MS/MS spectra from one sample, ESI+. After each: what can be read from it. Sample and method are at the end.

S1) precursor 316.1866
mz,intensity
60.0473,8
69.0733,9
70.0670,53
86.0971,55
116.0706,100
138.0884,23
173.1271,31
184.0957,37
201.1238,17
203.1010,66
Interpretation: Peaks explained: 201.1238 C9H17N2O3+, 184.0957 C9H14NO3+, 138.0884 C3H12N3O3+, 116.0706 C5H10NO2+, 86.0971 C5H12N+. C14H26N3O5+; most likely C14H25N3O5 as [M+H]+. No structure assigned. Confidence 0.71. It comes off at 2.3 min.

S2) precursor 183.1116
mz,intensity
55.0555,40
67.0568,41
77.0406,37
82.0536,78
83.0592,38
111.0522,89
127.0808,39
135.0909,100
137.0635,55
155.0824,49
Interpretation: Fragments: 155.0824 C7H11N2O2+, 135.0909 C8H11N2+, 55.0555 C4H7+. Ion formula probably C9H15N2O2+. It comes off at 2.4 min.

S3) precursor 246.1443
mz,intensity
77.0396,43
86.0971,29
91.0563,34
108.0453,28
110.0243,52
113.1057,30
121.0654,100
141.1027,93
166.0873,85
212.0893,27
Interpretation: Ion formula probably C10H20N3O4+. Likely class: Carboxylic acids and derivatives. Confidence 0.58. It comes off at 2.3 min.
Structure candidates for C10H19N3O4 [M+H]+, most likely first: 0.20 Asn-Leu, CC(C)CC(NC(=O)C(N)CC(N)=O)C(=O)O; 0.16 Asparaginyl-Isoleucine, CCC(C)C(NC(=O)C(N)CC(N)=O)C(=O)O; 0.07 2-[(2,4-diamino-4-oxobutanoyl)amino]hexanoic acid, CCCCC(NC(=O)C(N)CC(N)=O)C(=O)O; 0.05 leucylasparagine, CC(C)CC(N)C(=O)NC(CC(N)=O)C(=O)O; 0.52 none of these

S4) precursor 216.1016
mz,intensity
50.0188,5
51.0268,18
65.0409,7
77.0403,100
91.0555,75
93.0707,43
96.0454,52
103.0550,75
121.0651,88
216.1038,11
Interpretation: Fragments: 121.0651 C8H9O+, 91.0555 C7H7+. C13H14NO2+; most likely C13H13NO2 as [M+H]+. No structure assigned. Confidence 0.78. It comes off at 2.3 min.

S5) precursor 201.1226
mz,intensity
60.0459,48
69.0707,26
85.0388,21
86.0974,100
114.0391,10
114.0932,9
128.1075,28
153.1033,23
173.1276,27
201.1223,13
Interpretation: Fragments: 173.1276 C8H17N2O2+, 128.1075 C7H14NO+, 86.0974 C5H12N+, 69.0707 C5H9+. C9H17N2O3+; most likely C9H16N2O3 as [M+H]+. No structure assigned. Confidence 0.86. It comes off at 2.3 min.
Structure candidates, most likely first: 0.30 CC(C)CC1N=C(O)C(CO)N=C1O as [M+H]+; 0.14 Cyclo-(Ile-Ser), CCC(C)C1NC(=O)C(CO)NC1=O as [M+H]+; 0.05 Serylleucine, CC(C)CC(NC(=O)C(N)CO)C(=O)O as [M+H-H2O]+; 0.51 none of these

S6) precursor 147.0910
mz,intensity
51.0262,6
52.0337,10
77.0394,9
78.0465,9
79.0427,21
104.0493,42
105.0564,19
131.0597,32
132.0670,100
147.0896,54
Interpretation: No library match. Formula: undetermined. Fragments with one fitting formula: 104.0493 C7H6N+, 77.0394 C6H5+. It comes off at 2.3 min.

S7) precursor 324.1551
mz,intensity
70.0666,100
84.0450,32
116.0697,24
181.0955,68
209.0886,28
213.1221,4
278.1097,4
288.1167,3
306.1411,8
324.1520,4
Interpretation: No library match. Formula: undetermined. Fragments with one fitting formula: 116.0697 C5H10NO2+, 84.0450 C4H6NO+. It comes off at 2.3 min.

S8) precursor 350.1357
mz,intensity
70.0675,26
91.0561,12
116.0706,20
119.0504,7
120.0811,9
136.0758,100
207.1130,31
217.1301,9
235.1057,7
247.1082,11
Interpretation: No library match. Formula: undetermined. Fragments with one fitting formula: 120.0811 C8H10N+, 116.0706 C5H10NO2+. It comes off at 2.4 min.

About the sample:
Source given for the study: vinegar
Acquired on: Agilent 5977B,  TripleTOF5600
Sample: material: commercial vinegar
Title: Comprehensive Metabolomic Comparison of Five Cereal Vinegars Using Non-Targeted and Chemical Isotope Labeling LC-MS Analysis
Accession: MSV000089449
